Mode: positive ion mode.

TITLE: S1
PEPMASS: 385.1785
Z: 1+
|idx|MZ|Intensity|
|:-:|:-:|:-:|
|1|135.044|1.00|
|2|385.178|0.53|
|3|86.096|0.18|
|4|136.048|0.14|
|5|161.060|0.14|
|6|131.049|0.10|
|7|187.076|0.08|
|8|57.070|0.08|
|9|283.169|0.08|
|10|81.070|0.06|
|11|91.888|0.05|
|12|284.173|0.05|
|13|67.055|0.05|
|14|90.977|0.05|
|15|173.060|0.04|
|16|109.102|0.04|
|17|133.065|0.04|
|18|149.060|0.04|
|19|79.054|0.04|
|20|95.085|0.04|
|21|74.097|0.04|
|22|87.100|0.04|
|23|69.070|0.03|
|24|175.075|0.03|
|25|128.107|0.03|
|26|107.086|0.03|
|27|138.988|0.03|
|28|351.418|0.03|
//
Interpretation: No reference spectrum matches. Candidate ion formulas, none certain: C18H29N2O5S+ (score 0.14, explains 92%). Small ions: 86.096 C5H12N+, 81.070 C6H9+, 57.070 C4H9+. RT = 6.2 min

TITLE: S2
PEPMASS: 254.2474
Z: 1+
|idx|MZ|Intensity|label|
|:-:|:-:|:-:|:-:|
|1|254.248|1.00|C16H32NO+ (precursor)|
|2|167.086|0.22||
|3|69.070|0.10|C5H9+ (C11H23NO lost)|
|4|186.912|0.08||
|5|57.070|0.06|C4H9+ (C12H23NO lost)|
|6|86.060|0.05|C4H8NO+ (C12H24 lost)|
|7|55.055|0.05|C4H7+ (C12H25NO lost)|
|8|60.045|0.05|C2H6NO+ (C14H26 lost)|
|9|89.060|0.05||
|10|137.096|0.05|C9H13O+ (C7H19N lost)|
|11|97.101|0.05|C7H13+ (C9H19NO lost)|
|12|83.086|0.05|C6H11+ (C10H21NO lost)|
|13|98.060|0.05|C5H8NO+ (C11H24 lost)|
|14|159.117|0.05||
|15|179.107|0.04||
|16|181.123|0.04||
|17|190.129|0.04||
|18|195.769|0.04||
|19|81.070|0.04|C6H9+ (C10H23NO lost)|
|20|111.117|0.04|C8H15+ (C8H17NO lost)|
|21|123.081|0.04|C8H11O+ (C8H21N lost)|
|22|230.852|0.04||
|23|121.101|0.04|C9H13+ (C7H19NO lost)|
|24|135.117|0.04|C10H15+ (C6H17NO lost)|
|25|95.086|0.04|C7H11+ (C9H21NO lost)|
|26|57.953|0.03||
|27|69.075|0.03||
|28|62.921|0.03||
//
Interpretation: Ion formula C16H32NO+; adduct and structure open. This scan alone may not settle the call. RT = 6.2 min

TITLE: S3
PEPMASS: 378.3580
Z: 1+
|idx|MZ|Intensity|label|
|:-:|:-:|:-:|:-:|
|1|89.060|1.00||
|2|195.123|0.44||
|3|347.258|0.44||
|4|133.086|0.43||
|5|71.086|0.35|C5H11+|
|6|57.070|0.35|C4H9+|
|7|151.097|0.32|C6H15O4+|
|8|85.101|0.22|C6H13+|
|9|90.977|0.17||
|10|107.967|0.15||
|11|90.063|0.13||
|12|106.951|0.12||
|13|99.044|0.12|C5H7O2+|
|14|97.065|0.11|C6H9O+|
|15|81.070|0.10|C6H9+|
|16|95.086|0.09|C7H11+|
|17|69.070|0.09|C5H9+|
|18|91.890|0.09||
|19|196.127|0.08||
|20|107.070|0.08|C4H11O3+|
|21|348.263|0.07||
|22|145.039|0.07||
|23|109.101|0.07|C8H13+|
|24|57.034|0.07|C3H5O+|
|25|72.089|0.07||
|26|93.070|0.06|C7H9+|
|27|134.090|0.06||
|28|91.887|0.06||
//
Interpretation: Likely formula C21H44O4 ([M+NH4]+, ion C21H48NO4+). Class: Organooxygen compounds. This scan alone may not settle the call. RT = 6.3 min.
Ranked candidates for C21H44O4 [M+NH4]+: 2-[2-(2-pentadecoxyethoxy)ethoxy]ethanol, CCCCCCCCCCCCCCCOCCOCCOCCO 41%; something else 59%

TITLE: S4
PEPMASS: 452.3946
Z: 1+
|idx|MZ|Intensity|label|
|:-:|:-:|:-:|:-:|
|1|89.060|1.00||
|2|71.086|0.72|C5H11+|
|3|385.179|0.68||
|4|57.070|0.59|C4H9+|
|5|133.086|0.57||
|6|85.101|0.36|C6H13+|
|7|103.039|0.31|C4H7O3+|
|8|239.149|0.24|C10H23O6+|
|9|435.368|0.18|C24H51O6+ (NH3 lost)|
|10|386.183|0.15||
|11|103.076|0.10|C5H11O2+|
|12|59.050|0.10|C3H7O+|
|13|87.044|0.08|C4H7O2+|
|14|253.128|0.07||
|15|207.123|0.07|C9H19O5+|
|16|121.086|0.07|C5H13O3+|
|17|131.071|0.06|C6H11O3+|
|18|317.206|0.05||
|19|151.097|0.05|C6H15O4+|
|20|177.113|0.05||
|21|436.371|0.05||
|22|134.090|0.04||
|23|235.118|0.04||
|24|90.063|0.04||
|25|83.086|0.03||
|26|195.123|0.03||
|27|97.101|0.03||
|28|107.070|0.03||
//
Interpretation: [M+NH4]+ of C24H50O6; a weak lead is CCCCCCCCCCCCCCOCCOCCOCCOCCOCCO or something close to it. Class: Organooxygen compounds. RT = 6.3 min.
Ranked candidates for C24H50O6 [M+NH4]+: CCCCCCCCCCCCCCOCCOCCOCCOCCOCCO 57%; something else 43%

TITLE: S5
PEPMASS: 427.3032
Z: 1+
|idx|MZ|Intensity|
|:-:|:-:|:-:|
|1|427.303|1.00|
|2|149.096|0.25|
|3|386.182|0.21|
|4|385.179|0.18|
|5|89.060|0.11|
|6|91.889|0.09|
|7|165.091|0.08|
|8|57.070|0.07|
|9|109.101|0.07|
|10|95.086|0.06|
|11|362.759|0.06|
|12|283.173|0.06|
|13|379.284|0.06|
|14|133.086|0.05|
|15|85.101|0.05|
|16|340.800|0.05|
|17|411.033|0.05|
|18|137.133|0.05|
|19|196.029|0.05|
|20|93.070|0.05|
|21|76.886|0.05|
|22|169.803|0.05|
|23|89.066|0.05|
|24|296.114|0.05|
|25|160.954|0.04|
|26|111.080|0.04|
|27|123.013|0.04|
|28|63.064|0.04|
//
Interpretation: Best ion formula, uncertain: C22H44NaO6+. RT = 6.3 min

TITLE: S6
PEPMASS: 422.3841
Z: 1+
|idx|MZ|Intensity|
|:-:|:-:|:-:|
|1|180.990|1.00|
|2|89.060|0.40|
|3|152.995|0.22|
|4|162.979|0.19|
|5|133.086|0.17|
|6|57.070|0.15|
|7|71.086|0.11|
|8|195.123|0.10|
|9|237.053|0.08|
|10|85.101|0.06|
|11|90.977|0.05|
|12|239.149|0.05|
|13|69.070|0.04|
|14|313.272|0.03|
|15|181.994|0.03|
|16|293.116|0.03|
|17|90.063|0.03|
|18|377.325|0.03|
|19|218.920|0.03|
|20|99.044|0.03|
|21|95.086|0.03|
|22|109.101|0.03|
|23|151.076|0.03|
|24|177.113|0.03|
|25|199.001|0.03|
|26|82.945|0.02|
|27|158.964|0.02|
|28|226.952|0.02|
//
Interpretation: Best ion formula, uncertain: C23H52NO5+. Much of the strong signal is not assigned to this ion. RT = 6.3 min

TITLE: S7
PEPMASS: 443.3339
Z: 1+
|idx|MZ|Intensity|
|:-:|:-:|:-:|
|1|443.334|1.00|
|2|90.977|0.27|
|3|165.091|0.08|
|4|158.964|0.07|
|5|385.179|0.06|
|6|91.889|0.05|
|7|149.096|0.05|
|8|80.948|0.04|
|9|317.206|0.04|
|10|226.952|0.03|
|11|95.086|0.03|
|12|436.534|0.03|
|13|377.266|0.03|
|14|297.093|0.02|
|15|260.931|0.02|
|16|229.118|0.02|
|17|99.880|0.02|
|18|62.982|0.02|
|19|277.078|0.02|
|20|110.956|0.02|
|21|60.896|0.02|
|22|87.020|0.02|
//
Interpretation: Ion formula C23H48NaO6+; adduct and structure open. This ion alone may not settle the call. RT = 6.3 min

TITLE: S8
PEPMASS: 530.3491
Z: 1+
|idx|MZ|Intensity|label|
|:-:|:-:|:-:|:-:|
|1|133.102|1.00|C10H13+|
|2|149.096|0.22|C10H13O+|
|3|171.102|0.14|C9H15O3+|
|4|189.113|0.10|C9H17O4+|
|5|134.105|0.09||
|6|153.091|0.08|C9H13O2+|
|7|85.065|0.08|C5H9O+|
|8|111.081|0.08|C7H11O+|
|9|57.070|0.08|C4H9+|
|10|91.054|0.07|C7H7+|
|11|127.076|0.06|C7H11O2+|
|12|81.070|0.05|C6H9+|
|13|105.070|0.04|C8H9+|
|14|85.029|0.04||
|15|147.081|0.04||
|16|69.070|0.04||
|17|79.054|0.03||
|18|93.070|0.03||
|19|69.034|0.03||
|20|109.065|0.03||
|21|95.086|0.02||
//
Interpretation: Likely formula C31H44O6 ([M+NH4]+, ion C31H48NO6+). Class: Benzene and substituted derivatives. RT = 6.3 min

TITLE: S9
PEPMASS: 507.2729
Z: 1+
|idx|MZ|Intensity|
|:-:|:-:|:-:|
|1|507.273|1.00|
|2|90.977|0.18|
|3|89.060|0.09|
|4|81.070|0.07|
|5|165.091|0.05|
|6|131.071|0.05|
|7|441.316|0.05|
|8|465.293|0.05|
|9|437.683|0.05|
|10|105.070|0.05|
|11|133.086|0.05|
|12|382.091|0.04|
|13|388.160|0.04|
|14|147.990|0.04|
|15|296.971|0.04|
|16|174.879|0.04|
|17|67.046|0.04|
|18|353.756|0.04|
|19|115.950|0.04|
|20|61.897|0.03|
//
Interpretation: Ion formula C29H40NaO6+; adduct and structure open. This ion alone may not settle the call. RT = 6.3 min

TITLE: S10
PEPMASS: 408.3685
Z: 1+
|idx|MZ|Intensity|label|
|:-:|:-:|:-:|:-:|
|1|89.060|1.00||
|2|71.086|0.78|C5H11+|
|3|57.070|0.75|C4H9+|
|4|195.123|0.60|C8H19O5+|
|5|85.101|0.51|C6H13+|
|6|133.086|0.44||
|7|391.342|0.31|C22H47O5+ (NH3 lost)|
|8|103.039|0.23|C4H7O3+|
|9|87.044|0.20|C4H7O2+|
|10|163.097|0.20|C7H15O4+|
|11|59.050|0.10|C3H7O+|
|12|209.102|0.10||
|13|151.097|0.09|C6H15O4+|
|14|69.070|0.08|C5H9+|
|15|107.070|0.06|C4H11O3+|
|16|196.126|0.06||
|17|90.063|0.06||
|18|177.112|0.06||
|19|72.089|0.06||
|20|392.346|0.06||
|21|134.090|0.05||
|22|191.092|0.05||
|23|99.044|0.05|C5H7O2+|
|24|83.086|0.05|C6H11+|
|25|97.101|0.04|C7H13+|
|26|103.075|0.04|C5H11O2+|
|27|156.042|0.04||
|28|307.989|0.03||
//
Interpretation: [M+NH4]+ of C22H46O5; a weak lead is 2-[2-[2-(2-tetradecoxyethoxy)ethoxy]ethoxy]ethanol, CCCCCCCCCCCCCCOCCOCCOCCOCCO or something close to it. Class: Organooxygen compounds. RT = 6.3 min.
Ranked candidates for C22H46O5 [M+NH4]+: 2-[2-[2-(2-tetradecoxyethoxy)ethoxy]ethoxy]ethanol, CCCCCCCCCCCCCCOCCOCCOCCOCCO 20%; something else 80%

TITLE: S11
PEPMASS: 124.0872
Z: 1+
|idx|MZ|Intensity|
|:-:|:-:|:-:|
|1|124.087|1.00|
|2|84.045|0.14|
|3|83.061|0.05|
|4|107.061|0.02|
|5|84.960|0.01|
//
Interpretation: Best ion formula, uncertain: C6H10N3+. RT = 6.3 min

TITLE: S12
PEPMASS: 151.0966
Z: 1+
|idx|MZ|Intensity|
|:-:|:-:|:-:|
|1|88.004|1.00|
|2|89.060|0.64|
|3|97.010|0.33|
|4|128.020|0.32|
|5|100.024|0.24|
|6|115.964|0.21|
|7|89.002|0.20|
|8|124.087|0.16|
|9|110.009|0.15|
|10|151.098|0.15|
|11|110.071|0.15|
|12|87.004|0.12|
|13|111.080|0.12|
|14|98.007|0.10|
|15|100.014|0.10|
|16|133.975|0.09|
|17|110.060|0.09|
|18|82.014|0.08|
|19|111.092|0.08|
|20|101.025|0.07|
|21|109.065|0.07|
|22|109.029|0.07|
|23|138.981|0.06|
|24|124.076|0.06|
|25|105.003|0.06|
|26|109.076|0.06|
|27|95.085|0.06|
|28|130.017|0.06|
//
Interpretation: Best ion formula, uncertain: C6H15O4+. May be an in-source fragment. Much of the strong signal is not assigned to this ion. RT = 6.4 min

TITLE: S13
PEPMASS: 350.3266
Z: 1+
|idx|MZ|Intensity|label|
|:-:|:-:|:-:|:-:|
|1|151.097|1.00|C6H15O4+ (C13H29N lost)|
|2|89.060|0.68||
|3|133.086|0.13||
|4|71.086|0.12|C5H11+|
|5|57.070|0.11|C4H9+|
|6|85.101|0.08|C6H13+|
|7|152.100|0.07||
|8|333.300|0.05|C19H41O4+ (NH3 lost)|
|9|107.070|0.03||
|10|90.063|0.03||
//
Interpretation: [M+NH4]+ of C19H40O4; a weak lead is 2-[2-(2-tridecoxyethoxy)ethoxy]ethanol, CCCCCCCCCCCCCOCCOCCOCCO or something close to it. Class: Organooxygen compounds. RT = 6.4 min.
Ranked candidates for C19H40O4 [M+NH4]+: 2-[2-(2-tridecoxyethoxy)ethoxy]ethanol, CCCCCCCCCCCCCOCCOCCOCCO 59%; 2-[2-[2-(11-methyldodecoxy)ethoxy]ethoxy]ethanol, CC(C)CCCCCCCCCCOCCOCCOCCO 7%; something else 34%

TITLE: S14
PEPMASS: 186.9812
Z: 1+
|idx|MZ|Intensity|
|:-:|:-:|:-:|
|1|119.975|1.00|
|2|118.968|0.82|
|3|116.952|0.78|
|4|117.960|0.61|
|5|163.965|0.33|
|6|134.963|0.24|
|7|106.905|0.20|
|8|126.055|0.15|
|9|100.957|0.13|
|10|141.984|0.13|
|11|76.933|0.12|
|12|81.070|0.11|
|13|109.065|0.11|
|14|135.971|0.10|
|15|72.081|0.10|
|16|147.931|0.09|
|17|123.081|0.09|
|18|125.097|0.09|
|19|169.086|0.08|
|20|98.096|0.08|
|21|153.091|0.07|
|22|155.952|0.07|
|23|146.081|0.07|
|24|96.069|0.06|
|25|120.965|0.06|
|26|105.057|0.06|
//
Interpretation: Likely inorganic or metal-containing ion. RT = 6.4 min

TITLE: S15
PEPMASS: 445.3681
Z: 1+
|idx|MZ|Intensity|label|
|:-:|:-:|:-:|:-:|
|1|165.091|1.00|C10H13O2+|
|2|90.977|0.17||
|3|203.107|0.12|C13H15O2+|
|4|166.095|0.09||
|5|149.096|0.07|C10H13O+|
|6|91.057|0.07||
|7|184.889|0.06||
|8|73.047|0.06||
|9|69.070|0.06|C5H9+|
|10|359.029|0.05||
|11|106.951|0.05||
|12|83.086|0.05|C6H11+|
|13|158.964|0.04||
|14|91.888|0.04||
|15|149.045|0.04||
|16|167.056|0.04||
|17|95.086|0.04||
|18|177.091|0.03||
|19|109.101|0.03||
|20|57.070|0.03||
|21|233.756|0.03||
|22|204.111|0.03||
|23|189.091|0.03||
|24|394.206|0.03||
|25|135.081|0.03||
|26|391.767|0.03||
|27|97.101|0.03||
|28|78.919|0.03||
//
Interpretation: Likely formula C29H48O3 ([M+H]+, ion C29H49O3+). Class: Prenol lipids. RT = 6.4 min
